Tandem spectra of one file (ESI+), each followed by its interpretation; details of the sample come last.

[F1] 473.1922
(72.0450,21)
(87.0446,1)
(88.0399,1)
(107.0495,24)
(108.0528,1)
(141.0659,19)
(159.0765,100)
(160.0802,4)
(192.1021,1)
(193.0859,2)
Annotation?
Low-mass fragments fit 159.0765 C6H11N2O3+, 141.0659 C6H9N2O2+, 107.0495 C7H7O+, 72.0450 C3H6NO+. Elutes at 7.3 min.

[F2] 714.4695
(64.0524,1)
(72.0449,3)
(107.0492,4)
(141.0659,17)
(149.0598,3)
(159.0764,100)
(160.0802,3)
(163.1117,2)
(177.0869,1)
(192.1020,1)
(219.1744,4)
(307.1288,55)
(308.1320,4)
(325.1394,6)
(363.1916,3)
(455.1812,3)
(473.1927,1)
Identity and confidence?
Low-mass fragments fit 159.0764 C6H11N2O3+, 141.0659 C6H9N2O2+. Elutes at 7.3 min.

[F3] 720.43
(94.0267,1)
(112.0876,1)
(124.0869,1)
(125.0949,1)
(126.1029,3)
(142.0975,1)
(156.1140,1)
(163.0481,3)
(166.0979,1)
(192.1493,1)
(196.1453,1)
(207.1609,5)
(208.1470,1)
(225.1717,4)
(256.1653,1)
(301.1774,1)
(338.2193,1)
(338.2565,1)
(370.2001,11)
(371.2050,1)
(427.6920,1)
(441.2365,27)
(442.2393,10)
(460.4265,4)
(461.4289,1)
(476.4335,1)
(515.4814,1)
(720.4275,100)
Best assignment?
[M+Na]+ of C40H60N2O8; probably Antioxidant 697, CC(C)(C)c1cc(CCC(=O)OCCNC(=O)C(=O)NCCOC(=O)CCc2cc(C(C)(C)C)c(O)c(C(C)(C)C)c2)cc(C(C)(C)C)c1O or a near isomer. The selected precursor is its M+1 isotope peak. Confidence 0.74. Elutes at 7.3 min.

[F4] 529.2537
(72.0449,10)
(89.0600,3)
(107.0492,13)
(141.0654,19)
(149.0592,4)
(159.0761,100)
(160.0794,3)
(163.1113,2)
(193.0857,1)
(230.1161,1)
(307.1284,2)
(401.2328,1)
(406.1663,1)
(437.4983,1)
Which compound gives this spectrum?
Low-mass fragments fit 159.0761 C6H11N2O3+, 141.0654 C6H9N2O2+, 107.0492 C7H7O+, 72.0449 C3H6NO+. Elutes at 7.3 min.

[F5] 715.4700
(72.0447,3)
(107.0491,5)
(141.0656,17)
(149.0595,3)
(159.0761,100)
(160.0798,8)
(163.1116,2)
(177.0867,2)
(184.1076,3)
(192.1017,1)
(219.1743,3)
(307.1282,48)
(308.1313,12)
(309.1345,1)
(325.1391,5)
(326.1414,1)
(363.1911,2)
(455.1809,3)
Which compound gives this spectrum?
Likely Antioxidant 697, CC(C)(C)c1cc(CCC(=O)OCCNC(=O)C(=O)NCCOC(=O)CCc2cc(C(C)(C)C)c(O)c(C(C)(C)C)c2)cc(C(C)(C)C)c1O (C40H60N2O8, [M+NH4]+). The selected precursor is its M+1 isotope peak. Confidence 0.71. Elutes at 7.3 min.

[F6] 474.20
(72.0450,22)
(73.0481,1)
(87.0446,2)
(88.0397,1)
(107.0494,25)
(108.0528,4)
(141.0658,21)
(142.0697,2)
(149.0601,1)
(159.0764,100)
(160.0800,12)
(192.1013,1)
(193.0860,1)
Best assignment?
Low-mass fragments fit 159.0764 C6H11N2O3+, 141.0658 C6H9N2O2+, 107.0494 C7H7O+, 72.0450 C3H6NO+. Elutes at 7.3 min.

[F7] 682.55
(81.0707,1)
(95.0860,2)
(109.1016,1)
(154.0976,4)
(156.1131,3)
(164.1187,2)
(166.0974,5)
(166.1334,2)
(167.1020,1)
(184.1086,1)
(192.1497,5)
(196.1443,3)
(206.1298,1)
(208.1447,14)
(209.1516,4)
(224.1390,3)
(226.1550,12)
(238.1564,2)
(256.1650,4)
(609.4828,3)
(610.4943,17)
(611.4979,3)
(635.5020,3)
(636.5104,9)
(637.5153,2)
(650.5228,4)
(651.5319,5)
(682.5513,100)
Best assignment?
Low-mass fragments fit 166.1334 C9H16N3+, 166.0974 C8H12N3O+, 156.1131 C7H14N3O+, 154.0976 C7H12N3O+, 109.1016 C8H13+, 95.0860 C7H11+, 81.0707 C6H9+. Elutes at 7.3 min.

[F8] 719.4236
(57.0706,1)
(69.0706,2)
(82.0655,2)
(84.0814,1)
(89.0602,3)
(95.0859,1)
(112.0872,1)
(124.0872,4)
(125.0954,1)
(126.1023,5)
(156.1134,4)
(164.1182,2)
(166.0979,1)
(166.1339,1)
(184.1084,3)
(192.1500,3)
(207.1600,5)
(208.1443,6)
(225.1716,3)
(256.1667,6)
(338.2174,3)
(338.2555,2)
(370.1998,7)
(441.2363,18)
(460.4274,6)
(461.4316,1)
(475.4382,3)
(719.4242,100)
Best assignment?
Low-mass fragments fit 166.1339 C9H16N3+, 164.1182 C9H14N3+, 156.1134 C7H14N3O+, 126.1023 C6H12N3+, 124.0872 C6H10N3+, 112.0872 C5H10N3+, 95.0859 C7H11+, 89.0602 C4H9O2+, 84.0814 C5H10N+, 82.0655 C5H8N+, 69.0706 C5H9+, 57.0706 C4H9+. Elutes at 7.3 min.

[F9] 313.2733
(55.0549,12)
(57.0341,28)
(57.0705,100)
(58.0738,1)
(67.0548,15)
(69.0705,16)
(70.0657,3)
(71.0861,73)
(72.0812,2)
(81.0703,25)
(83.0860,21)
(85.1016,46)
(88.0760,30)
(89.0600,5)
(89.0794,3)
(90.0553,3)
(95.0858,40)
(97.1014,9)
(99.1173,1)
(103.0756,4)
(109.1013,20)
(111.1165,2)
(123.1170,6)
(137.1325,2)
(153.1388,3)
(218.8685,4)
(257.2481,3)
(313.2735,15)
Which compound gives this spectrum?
Low-mass fragments fit 123.1170 C9H15+, 109.1013 C8H13+, 97.1014 C7H13+, 95.0858 C7H11+, 88.0760 C4H10NO+, 85.1016 C6H13+, 83.0860 C6H11+, 81.0703 C6H9+, 71.0861 C5H11+, 69.0705 C5H9+, 67.0548 C5H7+, 57.0705 C4H9+, 57.0341 C3H5O+, 55.0549 C4H7+. Elutes at 7.4 min.

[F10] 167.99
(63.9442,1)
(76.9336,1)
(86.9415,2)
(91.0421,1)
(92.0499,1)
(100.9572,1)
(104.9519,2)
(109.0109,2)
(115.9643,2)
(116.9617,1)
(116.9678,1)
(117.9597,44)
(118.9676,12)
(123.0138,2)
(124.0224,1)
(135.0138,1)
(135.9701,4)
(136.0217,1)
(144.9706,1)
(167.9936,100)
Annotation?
Likely inorganic or metal-containing ion. Confidence 0.80. Elutes at 7.4 min.

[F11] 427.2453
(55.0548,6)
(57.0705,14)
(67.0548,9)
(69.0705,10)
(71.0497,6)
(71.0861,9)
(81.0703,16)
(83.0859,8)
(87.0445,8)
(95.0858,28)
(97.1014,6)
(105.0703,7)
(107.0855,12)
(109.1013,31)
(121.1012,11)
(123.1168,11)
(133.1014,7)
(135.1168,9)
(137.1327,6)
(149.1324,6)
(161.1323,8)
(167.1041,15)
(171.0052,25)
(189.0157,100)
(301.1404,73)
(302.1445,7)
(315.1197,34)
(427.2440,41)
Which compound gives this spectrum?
Low-mass fragments fit 161.1323 C12H17+, 149.1324 C11H17+, 137.1327 C10H17+, 135.1168 C10H15+, 133.1014 C10H13+, 123.1168 C9H15+, 121.1012 C9H13+, 109.1013 C8H13+, 107.0855 C8H11+, 105.0703 C8H9+, 97.1014 C7H13+, 95.0858 C7H11+, 87.0445 C4H7O2+, 83.0859 C6H11+, 81.0703 C6H9+, 71.0861 C5H11+, 71.0497 C4H7O+, 69.0705 C5H9+, 67.0548 C5H7+, 57.0705 C4H9+, 55.0548 C4H7+. Elutes at 7.5 min.

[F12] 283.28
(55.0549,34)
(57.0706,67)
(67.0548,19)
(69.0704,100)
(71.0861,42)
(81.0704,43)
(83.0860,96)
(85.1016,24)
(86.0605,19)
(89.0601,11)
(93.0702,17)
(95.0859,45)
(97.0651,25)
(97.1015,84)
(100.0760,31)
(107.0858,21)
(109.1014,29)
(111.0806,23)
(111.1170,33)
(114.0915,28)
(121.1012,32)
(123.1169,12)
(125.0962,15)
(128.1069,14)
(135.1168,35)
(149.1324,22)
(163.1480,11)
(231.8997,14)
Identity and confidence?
Low-mass fragments fit 83.0860 C6H11+, 81.0704 C6H9+, 71.0861 C5H11+, 69.0704 C5H9+, 67.0548 C5H7+, 57.0706 C4H9+, 55.0549 C4H7+. Elutes at 7.5 min.

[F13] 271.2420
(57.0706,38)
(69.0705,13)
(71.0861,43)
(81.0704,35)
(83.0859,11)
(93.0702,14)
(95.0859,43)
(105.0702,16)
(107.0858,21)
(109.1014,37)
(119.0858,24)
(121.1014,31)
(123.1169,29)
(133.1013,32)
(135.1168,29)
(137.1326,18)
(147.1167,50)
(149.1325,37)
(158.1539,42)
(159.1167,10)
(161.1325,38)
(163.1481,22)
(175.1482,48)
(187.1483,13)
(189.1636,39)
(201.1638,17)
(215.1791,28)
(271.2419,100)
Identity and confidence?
Low-mass fragments fit 163.1481 C12H19+, 161.1325 C12H17+, 159.1167 C12H15+, 149.1325 C11H17+, 147.1167 C11H15+, 137.1326 C10H17+, 135.1168 C10H15+, 133.1013 C10H13+, 123.1169 C9H15+, 121.1014 C9H13+, 119.0858 C9H11+, 109.1014 C8H13+, 107.0858 C8H11+, 105.0702 C8H9+, 95.0859 C7H11+, 93.0702 C7H9+, 83.0859 C6H11+, 81.0704 C6H9+, 71.0861 C5H11+, 69.0705 C5H9+, 57.0706 C4H9+. Elutes at 7.6 min.

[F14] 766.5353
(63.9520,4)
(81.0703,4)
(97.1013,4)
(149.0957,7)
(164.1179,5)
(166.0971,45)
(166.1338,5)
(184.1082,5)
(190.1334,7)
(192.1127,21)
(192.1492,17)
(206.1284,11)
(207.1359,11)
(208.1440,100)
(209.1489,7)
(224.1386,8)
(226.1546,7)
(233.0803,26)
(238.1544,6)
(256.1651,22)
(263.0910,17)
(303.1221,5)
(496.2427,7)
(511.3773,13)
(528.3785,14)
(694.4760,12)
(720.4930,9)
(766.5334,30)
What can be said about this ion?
Low-mass fragments fit 166.1338 C9H16N3+, 166.0971 C8H12N3O+. Elutes at 7.6 min.

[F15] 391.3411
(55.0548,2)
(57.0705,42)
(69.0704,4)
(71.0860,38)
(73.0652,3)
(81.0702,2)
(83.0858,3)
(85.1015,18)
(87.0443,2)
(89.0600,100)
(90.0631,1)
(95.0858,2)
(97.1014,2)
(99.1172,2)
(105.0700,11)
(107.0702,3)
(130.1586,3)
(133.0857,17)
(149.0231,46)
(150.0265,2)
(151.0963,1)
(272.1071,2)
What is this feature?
Low-mass fragments fit 105.0700 C8H9+, 89.0600 C4H9O2+, 85.1015 C6H13+, 71.0860 C5H11+, 57.0705 C4H9+. Elutes at 7.6 min.

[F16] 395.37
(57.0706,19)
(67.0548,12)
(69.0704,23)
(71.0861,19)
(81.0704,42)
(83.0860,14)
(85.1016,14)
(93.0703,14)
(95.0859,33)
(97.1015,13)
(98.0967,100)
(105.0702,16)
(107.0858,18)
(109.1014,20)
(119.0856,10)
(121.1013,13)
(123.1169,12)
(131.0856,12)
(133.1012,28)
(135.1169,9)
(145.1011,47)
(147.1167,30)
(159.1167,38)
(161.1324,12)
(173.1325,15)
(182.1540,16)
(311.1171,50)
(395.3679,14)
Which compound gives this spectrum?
Low-mass fragments fit 173.1325 C13H17+, 161.1324 C12H17+, 159.1167 C12H15+, 147.1167 C11H15+, 145.1011 C11H13+, 135.1169 C10H15+, 133.1012 C10H13+, 131.0856 C10H11+, 123.1169 C9H15+, 121.1013 C9H13+, 119.0856 C9H11+, 109.1014 C8H13+, 107.0858 C8H11+, 105.0702 C8H9+, 98.0967 C6H12N+, 97.1015 C7H13+, 95.0859 C7H11+, 93.0703 C7H9+, 85.1016 C6H13+, 83.0860 C6H11+, 81.0704 C6H9+, 71.0861 C5H11+, 69.0704 C5H9+, 67.0548 C5H7+, 57.0706 C4H9+. Elutes at 7.6 min.

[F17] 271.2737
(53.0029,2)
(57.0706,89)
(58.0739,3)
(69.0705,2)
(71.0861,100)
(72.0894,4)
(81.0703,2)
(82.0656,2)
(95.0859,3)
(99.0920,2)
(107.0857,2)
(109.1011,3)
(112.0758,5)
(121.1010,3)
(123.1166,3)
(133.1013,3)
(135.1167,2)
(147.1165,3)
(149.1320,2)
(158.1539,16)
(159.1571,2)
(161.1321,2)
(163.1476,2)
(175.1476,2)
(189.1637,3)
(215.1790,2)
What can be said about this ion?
Low-mass fragments fit 71.0861 C5H11+, 57.0706 C4H9+. Elutes at 7.6 min.

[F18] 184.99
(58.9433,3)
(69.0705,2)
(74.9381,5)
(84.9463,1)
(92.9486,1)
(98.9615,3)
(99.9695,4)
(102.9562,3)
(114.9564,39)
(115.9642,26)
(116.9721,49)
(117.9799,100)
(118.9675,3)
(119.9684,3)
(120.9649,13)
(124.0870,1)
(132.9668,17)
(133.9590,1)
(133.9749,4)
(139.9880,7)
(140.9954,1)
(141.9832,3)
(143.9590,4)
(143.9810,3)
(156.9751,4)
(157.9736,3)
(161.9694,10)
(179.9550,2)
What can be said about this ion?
Likely inorganic or metal-containing ion. Confidence 0.80. Elutes at 7.6 min.

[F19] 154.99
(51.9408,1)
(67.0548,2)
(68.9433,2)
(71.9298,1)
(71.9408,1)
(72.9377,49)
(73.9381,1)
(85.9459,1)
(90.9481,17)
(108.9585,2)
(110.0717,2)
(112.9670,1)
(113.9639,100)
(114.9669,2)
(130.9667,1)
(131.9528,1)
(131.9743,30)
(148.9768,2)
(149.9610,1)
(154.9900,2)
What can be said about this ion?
Likely inorganic or metal-containing ion. Confidence 0.80. Elutes at 7.6 min.

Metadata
Organism or sample type: Euphorbiaceae
Acquired on: Q-Exactive Plus
Preparation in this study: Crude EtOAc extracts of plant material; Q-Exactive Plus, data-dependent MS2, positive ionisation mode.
Extract: ethyl acetate
Method: Q-Exactive Plus, ddMS2, positive mode
Setting: New Caledonia
Material: plant crude extract
Project: New Caledonian Euphorbiaceae part1
